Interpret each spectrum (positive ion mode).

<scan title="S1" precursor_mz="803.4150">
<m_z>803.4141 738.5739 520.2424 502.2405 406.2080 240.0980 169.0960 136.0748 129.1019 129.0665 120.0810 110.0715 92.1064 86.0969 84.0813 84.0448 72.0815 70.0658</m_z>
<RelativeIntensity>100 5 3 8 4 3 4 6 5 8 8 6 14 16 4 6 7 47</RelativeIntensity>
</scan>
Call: Fragments with one fitting formula: 129.0665 C5H9N2O2+, 120.0810 C8H10N+, 110.0715 C5H8N3+, 86.0969 C5H12N+, 84.0813 C5H10N+, 84.0448 C4H6NO+, 72.0815 C4H10N+, 70.0658 C4H8N+. Commonly read as 120.0810 (phenylalanine immonium), 86.0969 (leucine or isoleucine immonium), 70.0658 (proline immonium), though other structures fit. RT 7.7 min.

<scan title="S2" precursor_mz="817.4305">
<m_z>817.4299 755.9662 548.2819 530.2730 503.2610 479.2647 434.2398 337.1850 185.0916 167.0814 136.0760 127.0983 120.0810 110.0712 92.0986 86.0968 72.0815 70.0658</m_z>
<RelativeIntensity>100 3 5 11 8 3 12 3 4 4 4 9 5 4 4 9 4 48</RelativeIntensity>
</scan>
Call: Fragments with one fitting formula: 136.0760 C8H10NO+, 127.0983 C5H11N4+, 120.0810 C8H10N+, 110.0712 C5H8N3+, 86.0968 C5H12N+, 72.0815 C4H10N+, 70.0658 C4H8N+. Commonly read as 86.0968 (leucine or isoleucine immonium), 70.0658 (proline immonium), though other structures fit. RT 7.6 min.

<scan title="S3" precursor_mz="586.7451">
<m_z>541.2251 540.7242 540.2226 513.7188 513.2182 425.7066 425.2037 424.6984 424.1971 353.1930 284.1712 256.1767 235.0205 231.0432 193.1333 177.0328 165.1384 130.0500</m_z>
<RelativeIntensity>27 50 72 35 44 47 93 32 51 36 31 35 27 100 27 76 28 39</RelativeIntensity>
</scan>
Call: Fragments with one fitting formula: 165.1384 C10H17N2+, 130.0500 C5H8NO3+. RT 7.6 min.

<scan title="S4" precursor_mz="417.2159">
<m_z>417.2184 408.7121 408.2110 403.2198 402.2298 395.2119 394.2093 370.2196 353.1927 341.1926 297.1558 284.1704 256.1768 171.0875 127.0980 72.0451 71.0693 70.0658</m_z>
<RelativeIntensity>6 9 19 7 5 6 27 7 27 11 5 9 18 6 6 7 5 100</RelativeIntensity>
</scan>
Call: Fragments with one fitting formula: 171.0875 C6H11N4O2+, 127.0980 C5H11N4+, 72.0451 C3H6NO+, 70.0658 C4H8N+. Commonly read as 70.0658 (proline immonium), though other structures fit. RT 7.9 min.

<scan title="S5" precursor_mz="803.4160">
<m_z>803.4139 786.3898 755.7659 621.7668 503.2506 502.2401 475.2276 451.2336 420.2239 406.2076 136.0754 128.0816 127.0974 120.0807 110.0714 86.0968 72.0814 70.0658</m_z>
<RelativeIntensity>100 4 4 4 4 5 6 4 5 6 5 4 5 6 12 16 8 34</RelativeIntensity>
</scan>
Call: Fragments with one fitting formula: 128.0816 C5H10N3O+, 120.0807 C8H10N+, 110.0714 C5H8N3+, 86.0968 C5H12N+, 72.0814 C4H10N+, 70.0658 C4H8N+. Commonly read as 120.0807 (phenylalanine immonium), 110.0714 (histidine immonium), 86.0968 (leucine or isoleucine immonium), though other structures fit. RT 7.8 min.

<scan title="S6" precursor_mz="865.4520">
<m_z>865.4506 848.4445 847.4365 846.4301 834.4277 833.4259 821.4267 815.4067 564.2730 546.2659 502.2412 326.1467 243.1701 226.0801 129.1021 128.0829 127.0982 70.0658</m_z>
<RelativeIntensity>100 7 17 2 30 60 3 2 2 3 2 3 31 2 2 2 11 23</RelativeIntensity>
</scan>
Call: Fragments with one fitting formula: 127.0982 C5H11N4+, 70.0658 C4H8N+. Commonly read as 70.0658 (proline immonium), though other structures fit. RT 7.7 min.

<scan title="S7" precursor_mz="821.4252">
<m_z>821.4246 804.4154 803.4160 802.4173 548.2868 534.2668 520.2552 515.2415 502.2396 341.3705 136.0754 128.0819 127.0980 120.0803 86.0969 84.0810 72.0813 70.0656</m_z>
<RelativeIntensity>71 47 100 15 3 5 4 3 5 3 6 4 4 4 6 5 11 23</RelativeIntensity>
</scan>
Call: Fragments with one fitting formula: 86.0969 C5H12N+, 72.0813 C4H10N+, 70.0656 C4H8N+. Commonly read as 70.0656 (proline immonium), though other structures fit. RT 7.9 min.

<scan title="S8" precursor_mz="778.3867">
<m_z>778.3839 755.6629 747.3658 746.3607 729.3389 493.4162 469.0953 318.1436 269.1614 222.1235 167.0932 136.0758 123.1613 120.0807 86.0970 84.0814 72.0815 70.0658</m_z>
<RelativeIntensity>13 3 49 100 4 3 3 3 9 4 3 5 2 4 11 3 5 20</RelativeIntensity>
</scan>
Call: Fragments with one fitting formula: 86.0970 C5H12N+, 70.0658 C4H8N+. Commonly read as 70.0658 (proline immonium), though other structures fit. RT 7.9 min.

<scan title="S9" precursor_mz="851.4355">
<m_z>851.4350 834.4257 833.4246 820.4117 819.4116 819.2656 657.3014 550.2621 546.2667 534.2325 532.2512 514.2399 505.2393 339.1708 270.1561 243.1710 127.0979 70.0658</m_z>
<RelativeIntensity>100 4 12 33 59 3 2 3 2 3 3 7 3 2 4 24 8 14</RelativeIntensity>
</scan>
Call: Fragments with one fitting formula: 127.0979 C5H11N4+, 70.0658 C4H8N+. Commonly read as 70.0658 (proline immonium), though other structures fit. RT 7.5 min.

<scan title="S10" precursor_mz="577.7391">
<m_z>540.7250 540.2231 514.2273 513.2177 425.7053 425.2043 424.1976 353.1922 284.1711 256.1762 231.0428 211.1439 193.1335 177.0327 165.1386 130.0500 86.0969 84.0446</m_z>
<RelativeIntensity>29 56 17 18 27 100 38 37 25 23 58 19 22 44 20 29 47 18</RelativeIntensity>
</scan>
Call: Fragments with one fitting formula: 165.1386 C10H17N2+, 130.0500 C5H8NO3+, 86.0969 C5H12N+, 84.0446 C4H6NO+. Commonly read as 86.0969 (leucine or isoleucine immonium), 84.0446 (glutamate or glutamine fragment), though other structures fit. RT 7.6 min.

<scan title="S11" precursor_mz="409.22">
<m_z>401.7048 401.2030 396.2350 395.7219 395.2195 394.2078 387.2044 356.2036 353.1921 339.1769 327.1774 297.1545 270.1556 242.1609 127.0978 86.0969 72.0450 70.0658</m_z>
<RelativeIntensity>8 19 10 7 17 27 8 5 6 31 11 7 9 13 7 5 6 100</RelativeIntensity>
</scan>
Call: Fragments with one fitting formula: 127.0978 C5H11N4+, 86.0969 C5H12N+, 72.0450 C3H6NO+, 70.0658 C4H8N+. Commonly read as 70.0658 (proline immonium), though other structures fit. RT 7.6 min.

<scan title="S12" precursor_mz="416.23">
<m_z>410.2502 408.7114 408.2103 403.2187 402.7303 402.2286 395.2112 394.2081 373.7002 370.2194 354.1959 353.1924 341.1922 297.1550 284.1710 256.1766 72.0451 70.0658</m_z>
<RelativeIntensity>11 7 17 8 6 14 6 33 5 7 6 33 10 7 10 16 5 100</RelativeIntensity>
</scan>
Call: Fragments with one fitting formula: 72.0451 C3H6NO+, 70.0658 C4H8N+. Commonly read as 70.0658 (proline immonium), though other structures fit. RT 7.9 min.

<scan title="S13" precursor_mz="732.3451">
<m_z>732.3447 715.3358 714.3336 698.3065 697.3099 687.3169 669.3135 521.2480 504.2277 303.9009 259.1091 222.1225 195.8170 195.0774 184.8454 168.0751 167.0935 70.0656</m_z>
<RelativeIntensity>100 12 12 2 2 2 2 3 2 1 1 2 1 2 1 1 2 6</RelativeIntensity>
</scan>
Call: Fragments with one fitting formula: 167.0935 C7H11N4O+, 70.0656 C4H8N+. Commonly read as 70.0656 (proline immonium), though other structures fit. RT 8.0 min.

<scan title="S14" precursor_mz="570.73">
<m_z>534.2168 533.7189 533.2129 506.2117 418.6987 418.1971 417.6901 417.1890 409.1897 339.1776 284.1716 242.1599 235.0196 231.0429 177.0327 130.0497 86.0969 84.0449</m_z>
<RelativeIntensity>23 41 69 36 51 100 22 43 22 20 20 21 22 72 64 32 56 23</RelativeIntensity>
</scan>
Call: Fragments with one fitting formula: 130.0497 C5H8NO3+, 86.0969 C5H12N+, 84.0449 C4H6NO+. Commonly read as 86.0969 (leucine or isoleucine immonium), 84.0449 (glutamate or glutamine fragment), though other structures fit. RT 7.7 min.

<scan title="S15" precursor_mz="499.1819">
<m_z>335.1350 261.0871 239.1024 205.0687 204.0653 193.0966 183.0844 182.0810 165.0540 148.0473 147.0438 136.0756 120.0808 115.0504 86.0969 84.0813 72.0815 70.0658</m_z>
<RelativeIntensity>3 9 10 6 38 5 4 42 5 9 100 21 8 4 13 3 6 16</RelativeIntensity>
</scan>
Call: Fragments with one fitting formula: 120.0808 C8H10N+, 86.0969 C5H12N+, 72.0815 C4H10N+, 70.0658 C4H8N+. Commonly read as 70.0658 (proline immonium), though other structures fit. RT 7.6 min.

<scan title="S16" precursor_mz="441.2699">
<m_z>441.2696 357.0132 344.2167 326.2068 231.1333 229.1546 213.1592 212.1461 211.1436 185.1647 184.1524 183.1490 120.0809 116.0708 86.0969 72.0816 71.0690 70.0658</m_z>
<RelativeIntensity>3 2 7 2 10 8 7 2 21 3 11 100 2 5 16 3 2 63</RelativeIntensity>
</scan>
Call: Fragments with one fitting formula: 86.0969 C5H12N+, 70.0658 C4H8N+. Commonly read as 86.0969 (leucine or isoleucine immonium), 70.0658 (proline immonium), though other structures fit. RT 7.8 min.

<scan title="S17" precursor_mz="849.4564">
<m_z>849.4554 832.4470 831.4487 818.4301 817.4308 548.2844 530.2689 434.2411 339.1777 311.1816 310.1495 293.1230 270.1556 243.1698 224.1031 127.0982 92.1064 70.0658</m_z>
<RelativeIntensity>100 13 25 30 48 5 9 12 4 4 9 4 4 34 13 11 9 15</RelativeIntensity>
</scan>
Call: Fragments with one fitting formula: 127.0982 C5H11N4+, 70.0658 C4H8N+. Commonly read as 70.0658 (proline immonium), though other structures fit. RT 7.8 min.

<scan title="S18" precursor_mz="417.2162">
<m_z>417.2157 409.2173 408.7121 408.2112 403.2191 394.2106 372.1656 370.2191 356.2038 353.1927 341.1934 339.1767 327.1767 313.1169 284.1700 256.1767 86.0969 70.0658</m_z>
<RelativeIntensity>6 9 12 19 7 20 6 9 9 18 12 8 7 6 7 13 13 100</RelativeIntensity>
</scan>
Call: Fragments with one fitting formula: 86.0969 C5H12N+, 70.0658 C4H8N+. Commonly read as 70.0658 (proline immonium), though other structures fit. RT 7.5 min.

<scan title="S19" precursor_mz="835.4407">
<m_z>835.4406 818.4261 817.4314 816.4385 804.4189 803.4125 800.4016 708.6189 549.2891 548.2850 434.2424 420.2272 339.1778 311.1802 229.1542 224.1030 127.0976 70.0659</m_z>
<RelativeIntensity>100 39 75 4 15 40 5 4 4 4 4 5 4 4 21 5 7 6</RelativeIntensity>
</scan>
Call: Fragments with one fitting formula: 127.0976 C5H11N4+, 70.0659 C4H8N+. RT 7.7 min.

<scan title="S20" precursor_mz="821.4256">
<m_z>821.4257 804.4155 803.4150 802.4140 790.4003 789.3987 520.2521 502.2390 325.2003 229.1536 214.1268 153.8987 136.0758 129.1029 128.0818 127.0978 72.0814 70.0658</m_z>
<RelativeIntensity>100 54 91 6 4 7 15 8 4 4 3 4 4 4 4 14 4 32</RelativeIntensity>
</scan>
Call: Fragments with one fitting formula: 127.0978 C5H11N4+, 70.0658 C4H8N+. Commonly read as 70.0658 (proline immonium), though other structures fit. RT 7.5 min.

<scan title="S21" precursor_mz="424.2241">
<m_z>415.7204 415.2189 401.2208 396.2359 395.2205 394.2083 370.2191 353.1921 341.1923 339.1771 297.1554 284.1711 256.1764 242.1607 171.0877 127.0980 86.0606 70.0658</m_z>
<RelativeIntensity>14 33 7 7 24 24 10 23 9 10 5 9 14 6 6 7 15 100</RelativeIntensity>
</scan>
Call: Fragments with one fitting formula: 171.0877 C6H11N4O2+, 127.0980 C5H11N4+, 86.0606 C4H8NO+, 70.0658 C4H8N+. Commonly read as 70.0658 (proline immonium), though other structures fit. RT 8.0 min.

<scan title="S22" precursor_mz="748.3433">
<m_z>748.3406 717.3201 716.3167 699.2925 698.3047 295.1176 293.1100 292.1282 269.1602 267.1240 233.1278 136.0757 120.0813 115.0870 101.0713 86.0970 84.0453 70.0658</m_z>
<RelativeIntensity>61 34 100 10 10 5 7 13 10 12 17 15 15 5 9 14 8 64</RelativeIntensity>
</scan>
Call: Fragments with one fitting formula: 120.0813 C8H10N+, 115.0870 C5H11N2O+, 101.0713 C4H9N2O+, 86.0970 C5H12N+, 70.0658 C4H8N+. Commonly read as 70.0658 (proline immonium), though other structures fit. RT 7.4 min.

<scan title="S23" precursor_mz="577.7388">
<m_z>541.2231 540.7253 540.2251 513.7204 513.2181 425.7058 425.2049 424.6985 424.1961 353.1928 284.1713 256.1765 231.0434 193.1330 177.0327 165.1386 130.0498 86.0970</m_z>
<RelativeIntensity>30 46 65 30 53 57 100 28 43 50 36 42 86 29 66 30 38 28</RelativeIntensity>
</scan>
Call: Fragments with one fitting formula: 165.1386 C10H17N2+, 130.0498 C5H8NO3+, 86.0970 C5H12N+. Commonly read as 86.0970 (leucine or isoleucine immonium), though other structures fit. RT 7.8 min.

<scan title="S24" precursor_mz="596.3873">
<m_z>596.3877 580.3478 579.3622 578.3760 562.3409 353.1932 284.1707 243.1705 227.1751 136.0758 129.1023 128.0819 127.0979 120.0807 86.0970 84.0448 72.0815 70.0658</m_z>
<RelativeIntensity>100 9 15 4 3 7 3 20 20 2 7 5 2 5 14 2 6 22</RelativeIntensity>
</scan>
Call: Fragments with one fitting formula: 136.0758 C8H10NO+, 128.0819 C5H10N3O+, 127.0979 C5H11N4+, 120.0807 C8H10N+, 86.0970 C5H12N+, 84.0448 C4H6NO+, 72.0815 C4H10N+, 70.0658 C4H8N+. Commonly read as 120.0807 (phenylalanine immonium), 86.0970 (leucine or isoleucine immonium), 70.0658 (proline immonium), though other structures fit. RT 7.4 min.

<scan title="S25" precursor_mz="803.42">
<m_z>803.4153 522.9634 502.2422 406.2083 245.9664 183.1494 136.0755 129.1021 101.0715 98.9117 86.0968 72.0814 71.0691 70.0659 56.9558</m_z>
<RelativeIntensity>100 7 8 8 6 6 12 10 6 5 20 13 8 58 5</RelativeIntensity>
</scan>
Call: Fragments with one fitting formula: 101.0715 C4H9N2O+, 86.0968 C5H12N+, 72.0814 C4H10N+, 70.0659 C4H8N+. Commonly read as 86.0968 (leucine or isoleucine immonium), 70.0659 (proline immonium), though other structures fit. RT 7.5 min.

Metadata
Organism: Theonella swinhoei
MS platform: Q Exactive
Preparation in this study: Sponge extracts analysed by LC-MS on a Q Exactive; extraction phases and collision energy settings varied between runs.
Sample: material: sponge tissue
Title: Theonella swinhoei (white chemotype)
